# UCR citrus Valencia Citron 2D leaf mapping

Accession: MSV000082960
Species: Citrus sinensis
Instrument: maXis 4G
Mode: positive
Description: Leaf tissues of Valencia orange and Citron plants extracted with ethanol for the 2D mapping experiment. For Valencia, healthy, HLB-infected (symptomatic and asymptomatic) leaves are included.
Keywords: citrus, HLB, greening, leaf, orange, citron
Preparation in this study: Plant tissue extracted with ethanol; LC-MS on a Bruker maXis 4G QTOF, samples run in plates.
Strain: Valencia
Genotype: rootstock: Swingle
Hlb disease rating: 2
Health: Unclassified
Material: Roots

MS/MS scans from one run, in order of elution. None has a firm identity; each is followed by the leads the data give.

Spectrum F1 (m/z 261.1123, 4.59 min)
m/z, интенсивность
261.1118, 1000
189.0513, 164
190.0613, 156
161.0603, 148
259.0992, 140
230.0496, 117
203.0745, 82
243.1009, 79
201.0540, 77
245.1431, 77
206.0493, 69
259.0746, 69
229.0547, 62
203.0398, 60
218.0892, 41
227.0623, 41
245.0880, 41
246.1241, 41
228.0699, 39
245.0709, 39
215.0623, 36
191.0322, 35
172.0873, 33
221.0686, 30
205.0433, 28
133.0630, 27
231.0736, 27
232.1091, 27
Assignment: Neutral losses: H2O to 243.1009. C15H17O4+; most likely C15H16O4 as [M+H]+. No structure assigned.

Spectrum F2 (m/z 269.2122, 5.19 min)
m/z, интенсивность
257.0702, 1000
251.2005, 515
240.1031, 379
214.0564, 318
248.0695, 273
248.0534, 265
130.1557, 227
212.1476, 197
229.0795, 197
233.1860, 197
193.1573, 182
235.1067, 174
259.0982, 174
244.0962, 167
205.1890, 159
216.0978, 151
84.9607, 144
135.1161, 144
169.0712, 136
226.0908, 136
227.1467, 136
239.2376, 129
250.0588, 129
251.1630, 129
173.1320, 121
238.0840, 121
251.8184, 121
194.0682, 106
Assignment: Neutral losses: H2O to 251.2005. Best ion formula, uncertain: C16H29O3+. This scan alone may not settle the call. Much of the strong signal is not assigned to this ion.

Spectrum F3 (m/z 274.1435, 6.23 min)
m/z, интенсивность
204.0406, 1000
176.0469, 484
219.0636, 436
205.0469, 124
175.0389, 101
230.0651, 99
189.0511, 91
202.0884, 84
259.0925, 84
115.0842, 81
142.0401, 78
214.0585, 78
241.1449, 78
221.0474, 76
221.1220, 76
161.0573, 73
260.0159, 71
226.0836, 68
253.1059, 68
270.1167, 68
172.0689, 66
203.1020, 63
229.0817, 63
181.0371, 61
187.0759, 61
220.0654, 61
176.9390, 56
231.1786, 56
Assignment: Best ion formula, uncertain: C16H20NO3+. Much of the strong signal is not assigned to this ion.

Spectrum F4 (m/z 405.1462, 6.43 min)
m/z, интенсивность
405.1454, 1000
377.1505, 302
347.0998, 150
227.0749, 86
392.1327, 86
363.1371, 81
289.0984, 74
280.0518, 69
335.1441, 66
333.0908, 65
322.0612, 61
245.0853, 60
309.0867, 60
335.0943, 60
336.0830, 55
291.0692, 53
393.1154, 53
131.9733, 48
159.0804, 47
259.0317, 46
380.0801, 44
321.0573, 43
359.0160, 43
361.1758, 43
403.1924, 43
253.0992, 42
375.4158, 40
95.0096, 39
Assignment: Neutral losses: CO to 377.1505, C2H2O to 363.1371. No formula scored well. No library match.

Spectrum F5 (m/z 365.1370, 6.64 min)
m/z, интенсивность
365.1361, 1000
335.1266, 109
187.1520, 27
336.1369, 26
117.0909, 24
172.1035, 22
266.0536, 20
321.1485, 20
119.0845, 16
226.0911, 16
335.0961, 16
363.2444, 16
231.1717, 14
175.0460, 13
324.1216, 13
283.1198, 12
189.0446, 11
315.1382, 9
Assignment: Neutral losses: CH2O to 335.1266, CO2 to 321.1485. Ranked ion formulas (unconfirmed): C14H25N2O7S+, score 0.12. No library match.

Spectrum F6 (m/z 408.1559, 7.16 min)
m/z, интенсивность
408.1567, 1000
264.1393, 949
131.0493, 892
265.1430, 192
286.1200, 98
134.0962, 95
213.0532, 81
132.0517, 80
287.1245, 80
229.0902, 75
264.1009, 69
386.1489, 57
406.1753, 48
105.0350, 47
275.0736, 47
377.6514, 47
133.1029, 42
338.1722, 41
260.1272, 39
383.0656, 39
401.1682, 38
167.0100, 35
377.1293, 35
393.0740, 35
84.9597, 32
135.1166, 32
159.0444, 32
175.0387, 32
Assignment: C25H23NNaO3+; most likely C25H23NO3 as [M+Na]+. No structure assigned. Confidence 0.74.

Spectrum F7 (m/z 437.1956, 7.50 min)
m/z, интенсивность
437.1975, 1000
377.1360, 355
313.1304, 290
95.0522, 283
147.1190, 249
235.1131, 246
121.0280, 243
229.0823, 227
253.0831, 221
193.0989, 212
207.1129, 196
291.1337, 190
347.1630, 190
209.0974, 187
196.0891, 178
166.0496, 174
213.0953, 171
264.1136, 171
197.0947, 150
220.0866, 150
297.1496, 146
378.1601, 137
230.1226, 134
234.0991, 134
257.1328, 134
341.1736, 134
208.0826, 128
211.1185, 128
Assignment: Neutral losses: C6H12O6 to 257.1328. Best ion formula, uncertain: C26H29O6+. Another ion of the same compound would help confirm this.

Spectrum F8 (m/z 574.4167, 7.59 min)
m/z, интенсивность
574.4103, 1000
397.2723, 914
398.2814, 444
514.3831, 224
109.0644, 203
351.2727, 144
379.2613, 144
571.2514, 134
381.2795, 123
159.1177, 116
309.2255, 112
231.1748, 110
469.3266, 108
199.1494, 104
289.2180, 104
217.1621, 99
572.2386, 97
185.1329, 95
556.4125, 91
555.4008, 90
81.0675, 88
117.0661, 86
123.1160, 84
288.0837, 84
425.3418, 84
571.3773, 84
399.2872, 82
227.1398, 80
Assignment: Small ions: 159.1177 C12H15+. No formula scored well. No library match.

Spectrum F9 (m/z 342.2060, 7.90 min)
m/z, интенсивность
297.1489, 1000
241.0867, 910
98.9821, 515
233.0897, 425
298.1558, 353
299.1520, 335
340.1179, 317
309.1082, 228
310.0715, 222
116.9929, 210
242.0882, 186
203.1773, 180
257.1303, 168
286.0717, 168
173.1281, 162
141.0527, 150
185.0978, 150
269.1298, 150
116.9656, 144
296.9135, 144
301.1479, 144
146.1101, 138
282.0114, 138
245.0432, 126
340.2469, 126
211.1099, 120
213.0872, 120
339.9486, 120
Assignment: Neutral losses: C2H7N to 297.1489. Best ion formula, uncertain: C21H28NO3+. Much of the strong signal is not assigned to this ion.

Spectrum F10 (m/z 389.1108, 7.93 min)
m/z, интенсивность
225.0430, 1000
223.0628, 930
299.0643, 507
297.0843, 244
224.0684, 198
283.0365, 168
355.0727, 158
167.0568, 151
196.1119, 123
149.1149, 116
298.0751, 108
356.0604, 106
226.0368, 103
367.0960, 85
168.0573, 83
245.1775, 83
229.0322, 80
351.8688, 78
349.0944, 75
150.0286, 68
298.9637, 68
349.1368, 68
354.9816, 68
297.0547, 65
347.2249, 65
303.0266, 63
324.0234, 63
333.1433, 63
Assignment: Best ion formula, uncertain: C20H16F3N2O3+. Confidence 0.69.

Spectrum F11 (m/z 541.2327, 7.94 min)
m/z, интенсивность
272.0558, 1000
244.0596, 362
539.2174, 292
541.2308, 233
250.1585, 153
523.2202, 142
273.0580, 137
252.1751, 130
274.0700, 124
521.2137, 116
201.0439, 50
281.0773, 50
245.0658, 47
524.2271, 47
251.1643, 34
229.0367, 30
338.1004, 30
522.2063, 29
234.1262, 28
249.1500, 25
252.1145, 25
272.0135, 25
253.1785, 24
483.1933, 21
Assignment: Neutral losses: H2O to 523.2202. Ranked ion formulas (unconfirmed): C32H33N2O6+, score 0.28. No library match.

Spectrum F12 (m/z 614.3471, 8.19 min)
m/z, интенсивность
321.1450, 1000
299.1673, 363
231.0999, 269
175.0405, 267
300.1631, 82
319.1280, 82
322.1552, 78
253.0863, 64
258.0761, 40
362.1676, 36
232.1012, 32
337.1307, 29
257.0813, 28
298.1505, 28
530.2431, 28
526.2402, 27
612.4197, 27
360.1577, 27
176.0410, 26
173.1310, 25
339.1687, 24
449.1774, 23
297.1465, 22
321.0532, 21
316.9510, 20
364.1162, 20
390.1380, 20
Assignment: Best ion formula, uncertain: C38H48NO6+. Another ion of the same compound would help confirm this. Much of the strong signal is not assigned to this ion.

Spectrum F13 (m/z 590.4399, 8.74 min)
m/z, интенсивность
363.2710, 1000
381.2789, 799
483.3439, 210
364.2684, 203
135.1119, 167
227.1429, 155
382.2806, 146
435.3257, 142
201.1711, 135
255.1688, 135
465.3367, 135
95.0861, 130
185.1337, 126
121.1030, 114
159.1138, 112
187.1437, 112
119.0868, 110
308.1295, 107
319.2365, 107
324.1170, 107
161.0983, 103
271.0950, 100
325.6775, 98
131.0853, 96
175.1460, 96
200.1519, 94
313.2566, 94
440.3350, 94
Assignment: Small ions: 135.1119 C5H15N2O2+, 95.0861 C7H11+. No formula scored well. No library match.

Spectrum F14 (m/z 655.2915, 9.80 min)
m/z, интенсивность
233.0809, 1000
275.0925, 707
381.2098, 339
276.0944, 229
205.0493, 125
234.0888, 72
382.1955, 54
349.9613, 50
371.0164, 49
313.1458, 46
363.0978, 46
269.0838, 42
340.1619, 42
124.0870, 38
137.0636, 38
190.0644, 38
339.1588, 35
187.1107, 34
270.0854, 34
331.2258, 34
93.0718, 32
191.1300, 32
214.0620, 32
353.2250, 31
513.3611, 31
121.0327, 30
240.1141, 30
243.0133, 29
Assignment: Best ion formula, uncertain: C39H43O9+. Confidence 0.58.
Chance of each structure for C39H42O9 [M+H]+: 0.15 C=CC(C)(C)c1cc2c(OC3c4c(cc(OC)c5ccc(=O)oc45)OC(C)(C)C3O)c3c(c(C(C)(C)C=C)c2oc1=O)OC(C)(C)C=C3 (in silico); 0.85 something else

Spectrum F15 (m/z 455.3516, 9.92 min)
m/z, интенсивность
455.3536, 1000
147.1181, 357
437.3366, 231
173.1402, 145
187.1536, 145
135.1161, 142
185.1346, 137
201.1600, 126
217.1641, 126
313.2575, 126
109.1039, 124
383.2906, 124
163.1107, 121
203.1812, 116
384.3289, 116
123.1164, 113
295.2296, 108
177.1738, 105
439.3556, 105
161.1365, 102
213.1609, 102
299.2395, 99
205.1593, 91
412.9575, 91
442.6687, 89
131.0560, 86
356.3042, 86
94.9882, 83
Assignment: Ion formula C30H47O3+; adduct and structure open.
